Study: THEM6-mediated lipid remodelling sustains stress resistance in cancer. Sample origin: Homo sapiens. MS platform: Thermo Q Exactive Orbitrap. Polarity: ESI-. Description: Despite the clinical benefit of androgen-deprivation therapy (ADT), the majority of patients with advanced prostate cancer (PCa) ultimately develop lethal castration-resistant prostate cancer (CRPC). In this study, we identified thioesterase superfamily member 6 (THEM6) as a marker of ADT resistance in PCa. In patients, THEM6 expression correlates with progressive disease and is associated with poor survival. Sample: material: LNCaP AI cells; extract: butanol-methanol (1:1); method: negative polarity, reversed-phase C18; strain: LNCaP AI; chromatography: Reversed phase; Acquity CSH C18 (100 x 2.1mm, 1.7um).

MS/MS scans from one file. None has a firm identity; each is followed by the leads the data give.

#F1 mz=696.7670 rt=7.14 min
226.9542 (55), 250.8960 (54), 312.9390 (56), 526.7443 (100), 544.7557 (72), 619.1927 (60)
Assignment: Reads as inorganic or metal-containing ion.

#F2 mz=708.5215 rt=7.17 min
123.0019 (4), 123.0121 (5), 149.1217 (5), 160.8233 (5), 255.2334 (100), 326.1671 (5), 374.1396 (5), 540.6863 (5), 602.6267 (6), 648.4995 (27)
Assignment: Ion formula probably C37H75NO9P-.
Peak assignments: 648.4995 C35H71NO7P- loss of C2H4O2; 255.2334 C16H31O2-

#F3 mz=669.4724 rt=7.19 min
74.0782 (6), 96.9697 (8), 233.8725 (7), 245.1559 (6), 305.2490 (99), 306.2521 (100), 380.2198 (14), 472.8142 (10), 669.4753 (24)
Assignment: The ion is C37H67NO7P-. Likely class: Glycerophospholipids. What was isolated is the M+1 isotope of that ion.

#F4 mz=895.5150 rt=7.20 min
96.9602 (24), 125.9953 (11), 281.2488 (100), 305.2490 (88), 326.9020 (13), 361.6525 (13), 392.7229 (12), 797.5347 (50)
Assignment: Likely the lipid PI 36:3 (C45H81O13P, [M+Cl]-). Another ion of the same compound would help confirm this.
Peak assignments: 797.5347 C45H78ClO9- loss of H3PO4; 305.2490 C20H33O2-; 281.2488 C18H33O2-

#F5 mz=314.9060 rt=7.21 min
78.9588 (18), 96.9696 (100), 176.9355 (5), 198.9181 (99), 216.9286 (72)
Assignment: Reads as inorganic or metal-containing ion.

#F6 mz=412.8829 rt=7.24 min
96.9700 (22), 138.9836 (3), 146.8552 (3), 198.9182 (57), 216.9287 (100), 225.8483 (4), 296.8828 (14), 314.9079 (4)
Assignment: Reads as inorganic or metal-containing ion.

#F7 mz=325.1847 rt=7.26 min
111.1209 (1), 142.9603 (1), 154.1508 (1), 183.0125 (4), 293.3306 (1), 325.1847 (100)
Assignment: Ion formula probably C18H29O3S-.
Peak assignments: 325.1847 precursor; 183.0125 C8H7O3S-
Chance of each structure for C18H30O3S [M-H]-: 0.30 Dodecylbenzenesulfonic acid, CCCCCCCCCCCCc1ccc(S(=O)(=O)O)cc1; 0.70 other

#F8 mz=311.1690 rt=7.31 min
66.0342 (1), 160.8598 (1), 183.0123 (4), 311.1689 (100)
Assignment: Ion formula probably C17H27O3S-.
Peak assignments: 311.1689 precursor; 183.0123 C8H7O3S-
Chance of each structure for C17H28O3S [M-H]-: 0.18 C11-LAS, CCCCCCC(CCCC)c1ccc(S(=O)(=O)O)cc1; 0.05 4-undecan-3-ylbenzenesulfonic acid, CCCCCCCCC(CC)c1ccc(S(=O)(=O)O)cc1; 0.77 other

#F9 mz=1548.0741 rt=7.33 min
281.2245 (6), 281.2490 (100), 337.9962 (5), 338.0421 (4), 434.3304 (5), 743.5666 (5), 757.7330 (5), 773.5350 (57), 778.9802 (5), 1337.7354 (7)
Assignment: The ion is C84H157O20P2-. Likely class: Glycerophospholipids. Another ion of the same compound would help confirm this.
Peak assignments: 281.2490 C18H33O2-; 281.2245 C14H34O3P-

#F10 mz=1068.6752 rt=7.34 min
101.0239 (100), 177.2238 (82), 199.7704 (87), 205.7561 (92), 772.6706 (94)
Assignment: Ion formula probably C53H98NO20-. Much of the strong signal is not assigned to this ion.

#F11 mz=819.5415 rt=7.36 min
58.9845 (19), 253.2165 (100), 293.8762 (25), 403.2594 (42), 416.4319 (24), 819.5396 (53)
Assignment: A weak lead: PI O-34:2, C43H81O12P, [M-H]-.

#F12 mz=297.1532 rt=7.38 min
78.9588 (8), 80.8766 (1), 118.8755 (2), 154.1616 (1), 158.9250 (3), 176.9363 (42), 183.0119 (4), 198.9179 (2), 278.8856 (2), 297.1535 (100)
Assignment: Reads as inorganic or metal-containing ion.

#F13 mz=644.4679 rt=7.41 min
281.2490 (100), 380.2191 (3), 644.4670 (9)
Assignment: Likely the lipid PE O-30:2 (C35H68NO7P, [M-H]-).
Peak assignments: 644.4670 precursor; 281.2490 C18H33O2-

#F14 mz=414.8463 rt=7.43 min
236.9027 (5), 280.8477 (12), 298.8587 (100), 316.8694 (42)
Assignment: Reads as inorganic or metal-containing ion.

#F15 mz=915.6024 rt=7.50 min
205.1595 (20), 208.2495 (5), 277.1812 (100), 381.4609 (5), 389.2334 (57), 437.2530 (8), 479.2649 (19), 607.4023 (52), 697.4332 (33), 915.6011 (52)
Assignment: Tentatively CC(C)(C)c1cc(CCC(=O)OCC(CO)(COC(=O)CCc2cc(C(C)(C)C)c(O)c(C(C)(C)C)c2)COC(=O)CCc2cc(C(C)(C)C)c(O)c(C(C)(C)C)c2)cc(C(C)(C)C)c1O (C56H84O10, [M-H]-). Likely class: Benzene and substituted derivatives.
Peak assignments: 915.6011 precursor; 697.4332 C41H61O9-; 607.4023 C38H55O6-; 479.2649 C26H39O8-; 437.2530 C24H37O7-; 389.2334 C23H33O5-; 277.1812 C17H25O3-; 205.1595 C14H21O-
Chance of each structure for C56H84O10 [M-H]-: 0.62 CC(C)(C)c1cc(CCC(=O)OCC(CO)(COC(=O)CCc2cc(C(C)(C)C)c(O)c(C(C)(C)C)c2)COC(=O)CCc2cc(C(C)(C)C)c(O)c(C(C)(C)C)c2)cc(C(C)(C)C)c1O; 0.38 other

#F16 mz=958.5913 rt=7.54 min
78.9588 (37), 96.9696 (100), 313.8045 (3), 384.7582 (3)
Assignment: Ion formula probably C46H89NO17P-.
Peak assignments: 96.9696 H2O4P-; 78.9588 O3P-
Chance of each structure for C46H90NO17P [M-H]-: 0.16 MIPC t18:0/16:0, CCCCCCCCCCCCCCCC(=O)NC(COP(=O)(O)OC1C(O)C(O)C(O)C(O)C1OC1OC(CO)C(O)C(O)C1O)C(O)C(O)CCCCCCCCCCCCCC; 0.05 MIPC d18:0/16:0, CCCCCCCCCCCCCCCC(O)C(COP(=O)(O)OC1C(O)C(O)C(O)C(O)C1OC1OC(CO)C(O)C(O)C1O)NC(=O)C(O)CCCCCCCCCCCCCC; 0.04 MIPC t20:0/14:0, CCCCCCCCCCCCCCCCC(O)C(O)C(COP(=O)(O)OC1C(O)C(O)C(O)C(O)C1OC1OC(CO)C(O)C(O)C1O)NC(=O)CCCCCCCCCCCCC; 0.75 other

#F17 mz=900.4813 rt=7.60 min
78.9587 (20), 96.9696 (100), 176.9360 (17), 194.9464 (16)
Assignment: Probably not a sample metabolite as such: salt cluster ion, CH6O10Cl11P2Na12-.

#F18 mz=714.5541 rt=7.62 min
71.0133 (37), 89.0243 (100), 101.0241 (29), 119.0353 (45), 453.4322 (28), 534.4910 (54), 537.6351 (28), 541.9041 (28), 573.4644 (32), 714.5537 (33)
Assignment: Likely the lipid HexCer 34:1;O3 (C40H77NO9, [M-H]-).
Peak assignments: 714.5537 precursor; 534.4910 C34H64NO3-; 453.4322 C29H57O3-; 119.0353 C4H7O4-; 101.0241 C4H5O3-; 89.0243 C3H5O3-; 71.0133 C3H3O2-

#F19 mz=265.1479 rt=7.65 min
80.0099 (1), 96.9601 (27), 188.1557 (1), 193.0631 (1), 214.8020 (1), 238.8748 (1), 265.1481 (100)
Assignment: Candidate ion formulas, none certain: C12H25O4S- (45% of fragment height). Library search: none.

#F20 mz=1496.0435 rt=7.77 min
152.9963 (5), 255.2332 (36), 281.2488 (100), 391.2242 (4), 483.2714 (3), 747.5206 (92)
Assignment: Ion formula probably C80H153O20P2-.
Peak assignments: 281.2488 C18H33O2-; 255.2332 C16H31O2-; 152.9963 C3H6O5P-

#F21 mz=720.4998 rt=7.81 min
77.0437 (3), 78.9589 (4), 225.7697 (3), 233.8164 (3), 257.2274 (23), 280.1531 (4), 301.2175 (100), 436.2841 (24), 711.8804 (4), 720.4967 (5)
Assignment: A weak lead: PE O-36:6, C41H72NO7P, [M-H]-.
Peak assignments: 720.4967 precursor; 436.2841 C21H43NO6P-; 301.2175 C20H29O2-; 257.2274 C19H29-; 78.9589 O3P-

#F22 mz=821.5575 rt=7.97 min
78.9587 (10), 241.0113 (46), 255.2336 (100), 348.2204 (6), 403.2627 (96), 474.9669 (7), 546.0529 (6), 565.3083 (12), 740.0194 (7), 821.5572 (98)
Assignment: Likely the lipid PI O-34:1 (C43H83O12P, [M-H]-).
Peak assignments: 821.5572 precursor; 255.2336 C16H31O2-; 241.0113 C6H10O8P-; 78.9587 O3P-

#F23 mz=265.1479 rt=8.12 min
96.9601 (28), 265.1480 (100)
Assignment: Candidate ion formulas, none certain: C12H25O4S- (71% of fragment height). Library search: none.

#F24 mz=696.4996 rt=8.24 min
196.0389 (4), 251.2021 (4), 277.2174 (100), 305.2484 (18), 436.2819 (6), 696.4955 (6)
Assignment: Likely formula C39H72NO7P ([M-H]-, ion C39H71NO7P-). Likely class: Glycerophospholipids.
Peak assignments: 696.4955 precursor; 436.2819 C21H43NO6P-; 305.2484 C20H33O2-; 277.2174 C18H29O2-; 251.2021 C16H27O2-

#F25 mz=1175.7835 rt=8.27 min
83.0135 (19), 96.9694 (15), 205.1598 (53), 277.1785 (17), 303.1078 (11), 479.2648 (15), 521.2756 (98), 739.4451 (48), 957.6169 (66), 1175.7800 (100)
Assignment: No formula scored well. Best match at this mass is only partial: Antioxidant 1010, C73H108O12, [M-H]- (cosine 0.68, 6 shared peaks).

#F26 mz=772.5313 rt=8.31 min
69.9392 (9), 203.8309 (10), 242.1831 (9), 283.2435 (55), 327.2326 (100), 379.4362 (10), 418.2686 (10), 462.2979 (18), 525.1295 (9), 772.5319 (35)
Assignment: A weak lead: PE O-40:8, C45H76NO7P, [M-H]-.
Peak assignments: 772.5319 precursor; 462.2979 C23H45NO6P-; 327.2326 C22H31O2-; 283.2435 C21H31-

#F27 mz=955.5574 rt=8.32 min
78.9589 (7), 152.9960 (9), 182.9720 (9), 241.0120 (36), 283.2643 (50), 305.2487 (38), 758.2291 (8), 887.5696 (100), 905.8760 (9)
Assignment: The ion is C48H85NaO15P-. Another ion of the same compound would help confirm this.
Peak assignments: 305.2487 C20H33O2-; 283.2643 C18H35O2-; 78.9589 O3P-

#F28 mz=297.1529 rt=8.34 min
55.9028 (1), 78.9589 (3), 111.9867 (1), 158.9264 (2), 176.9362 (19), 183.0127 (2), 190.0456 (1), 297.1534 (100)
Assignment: Reads as inorganic or metal-containing ion.

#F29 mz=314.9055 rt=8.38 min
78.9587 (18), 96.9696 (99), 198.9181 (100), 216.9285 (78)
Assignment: Reads as inorganic or metal-containing ion.

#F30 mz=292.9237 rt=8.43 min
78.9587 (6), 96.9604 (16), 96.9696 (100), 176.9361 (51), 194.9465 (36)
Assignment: Reads as inorganic or metal-containing ion.

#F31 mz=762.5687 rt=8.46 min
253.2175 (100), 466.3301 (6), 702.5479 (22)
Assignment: A weak lead: PC O-32:1, C40H80NO7P, [M+HCOO]-.
Peak assignments: 702.5479 C39H77NO7P- loss of C2H4O2; 466.3301 C23H49NO6P-; 253.2175 C16H29O2-

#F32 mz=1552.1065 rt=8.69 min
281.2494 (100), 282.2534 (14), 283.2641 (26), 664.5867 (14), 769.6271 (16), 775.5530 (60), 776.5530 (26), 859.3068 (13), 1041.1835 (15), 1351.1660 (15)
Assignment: Ion formula probably C84H161O20P2-. Another ion of the same compound would help confirm this.

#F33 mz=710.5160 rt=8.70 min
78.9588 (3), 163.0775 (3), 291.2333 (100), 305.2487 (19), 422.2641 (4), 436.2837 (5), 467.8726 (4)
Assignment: Ion formula probably C40H73NO7P-.
Peak assignments: 436.2837 C21H43NO6P-; 305.2487 C20H33O2-; 291.2333 C19H31O2-

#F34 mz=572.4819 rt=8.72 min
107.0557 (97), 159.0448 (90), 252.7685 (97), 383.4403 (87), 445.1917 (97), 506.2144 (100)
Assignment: Ion formula probably C34H67ClNO3-. Another ion of the same compound would help confirm this. Much of the strong signal is not assigned to this ion.
